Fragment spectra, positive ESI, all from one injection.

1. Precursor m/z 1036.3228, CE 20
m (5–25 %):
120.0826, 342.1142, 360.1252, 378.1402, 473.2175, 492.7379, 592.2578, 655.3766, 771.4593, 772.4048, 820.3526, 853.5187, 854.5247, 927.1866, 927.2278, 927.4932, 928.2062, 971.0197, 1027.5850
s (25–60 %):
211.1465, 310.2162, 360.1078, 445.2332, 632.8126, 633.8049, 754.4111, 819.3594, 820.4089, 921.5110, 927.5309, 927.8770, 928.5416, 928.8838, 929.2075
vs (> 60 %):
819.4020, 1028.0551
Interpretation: Likely multiply charged ion. This ion alone may not settle the call. (p = 0.90) The spectrum may be mixed. Retention time: 2.0 min.

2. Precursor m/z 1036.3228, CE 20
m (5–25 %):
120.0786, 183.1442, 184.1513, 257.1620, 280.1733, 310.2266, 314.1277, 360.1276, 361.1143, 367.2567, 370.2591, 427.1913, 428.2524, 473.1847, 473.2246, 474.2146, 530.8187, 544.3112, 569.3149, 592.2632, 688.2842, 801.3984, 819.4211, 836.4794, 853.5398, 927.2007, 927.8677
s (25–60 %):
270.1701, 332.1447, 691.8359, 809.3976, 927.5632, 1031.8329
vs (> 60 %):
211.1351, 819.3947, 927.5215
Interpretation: Likely multiply charged ion. This ion alone may not settle the call. (p = 0.90) The spectrum may be mixed. Retention time: 2.0 min.

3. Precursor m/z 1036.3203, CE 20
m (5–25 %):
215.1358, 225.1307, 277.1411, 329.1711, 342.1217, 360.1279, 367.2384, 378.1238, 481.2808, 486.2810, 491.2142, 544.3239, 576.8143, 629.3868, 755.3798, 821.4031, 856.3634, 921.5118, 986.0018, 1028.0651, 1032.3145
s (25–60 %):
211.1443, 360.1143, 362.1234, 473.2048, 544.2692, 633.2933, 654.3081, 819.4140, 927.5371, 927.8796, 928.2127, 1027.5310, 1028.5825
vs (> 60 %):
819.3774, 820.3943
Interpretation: Likely multiply charged ion. This ion alone may not settle the call. (p = 0.90) The spectrum may be mixed. Retention time: 2.0 min.

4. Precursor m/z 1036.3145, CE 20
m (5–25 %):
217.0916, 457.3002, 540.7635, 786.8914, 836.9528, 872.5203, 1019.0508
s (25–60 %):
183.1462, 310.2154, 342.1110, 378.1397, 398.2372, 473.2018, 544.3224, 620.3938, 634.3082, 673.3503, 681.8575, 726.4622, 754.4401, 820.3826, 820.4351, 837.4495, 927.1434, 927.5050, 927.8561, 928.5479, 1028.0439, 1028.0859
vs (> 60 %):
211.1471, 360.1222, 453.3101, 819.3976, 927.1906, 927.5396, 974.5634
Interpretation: Likely multiply charged ion. This ion alone may not settle the call. (p = 0.90) The spectrum may be mixed. Retention time: 2.0 min.

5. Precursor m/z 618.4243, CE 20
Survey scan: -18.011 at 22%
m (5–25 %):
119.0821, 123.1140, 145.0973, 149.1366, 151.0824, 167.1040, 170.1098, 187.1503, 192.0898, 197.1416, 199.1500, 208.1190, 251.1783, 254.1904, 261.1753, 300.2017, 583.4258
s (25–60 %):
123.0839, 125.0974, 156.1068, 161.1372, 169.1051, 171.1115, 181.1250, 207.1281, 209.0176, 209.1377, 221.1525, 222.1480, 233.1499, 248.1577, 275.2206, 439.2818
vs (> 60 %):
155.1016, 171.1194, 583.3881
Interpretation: Mass differences fit H2O + NH3 to 583.3881. No formula scored well. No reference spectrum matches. Retention time: 2.1 min.

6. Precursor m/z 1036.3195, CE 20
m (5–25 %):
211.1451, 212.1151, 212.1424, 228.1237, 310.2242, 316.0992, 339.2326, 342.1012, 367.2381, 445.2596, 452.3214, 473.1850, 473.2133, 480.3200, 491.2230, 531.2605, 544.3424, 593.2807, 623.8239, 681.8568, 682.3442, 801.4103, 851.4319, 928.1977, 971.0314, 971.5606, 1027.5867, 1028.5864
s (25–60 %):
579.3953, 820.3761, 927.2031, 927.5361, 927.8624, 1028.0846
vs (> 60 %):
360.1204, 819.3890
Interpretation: Likely multiply charged ion. This ion alone may not settle the call. (p = 0.90) The spectrum may be mixed. Retention time: 2.0 min.

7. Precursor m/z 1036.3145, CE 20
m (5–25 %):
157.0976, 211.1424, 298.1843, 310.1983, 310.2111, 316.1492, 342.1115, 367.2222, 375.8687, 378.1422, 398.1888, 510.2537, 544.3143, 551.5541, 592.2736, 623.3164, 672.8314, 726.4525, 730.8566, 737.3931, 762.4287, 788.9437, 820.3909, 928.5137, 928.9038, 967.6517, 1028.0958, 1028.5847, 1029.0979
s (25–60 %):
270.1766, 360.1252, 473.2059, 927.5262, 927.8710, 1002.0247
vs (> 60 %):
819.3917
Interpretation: Likely multiply charged ion. This ion alone may not settle the call. (p = 0.90) The spectrum may be mixed. Retention time: 2.0 min.

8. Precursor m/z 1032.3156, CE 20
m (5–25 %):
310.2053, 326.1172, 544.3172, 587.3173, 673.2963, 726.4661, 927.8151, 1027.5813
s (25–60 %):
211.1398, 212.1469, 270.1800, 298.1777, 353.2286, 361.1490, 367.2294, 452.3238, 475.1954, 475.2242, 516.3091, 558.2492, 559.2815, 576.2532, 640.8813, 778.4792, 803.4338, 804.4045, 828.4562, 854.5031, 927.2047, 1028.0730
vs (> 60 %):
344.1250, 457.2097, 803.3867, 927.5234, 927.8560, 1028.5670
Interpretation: Likely multiply charged ion. This ion alone may not settle the call. (p = 0.90) The spectrum may be mixed. Retention time: 2.1 min.

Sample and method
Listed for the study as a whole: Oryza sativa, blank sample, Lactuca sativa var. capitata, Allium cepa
Instrument: Waters Xevo G2 Q-Tof
This injection: growth med: soil (promix and vermiculite); tissue: leaf, stem; cultivar: Hakujugemu; organism: Momordica charantia var. pavel
Title: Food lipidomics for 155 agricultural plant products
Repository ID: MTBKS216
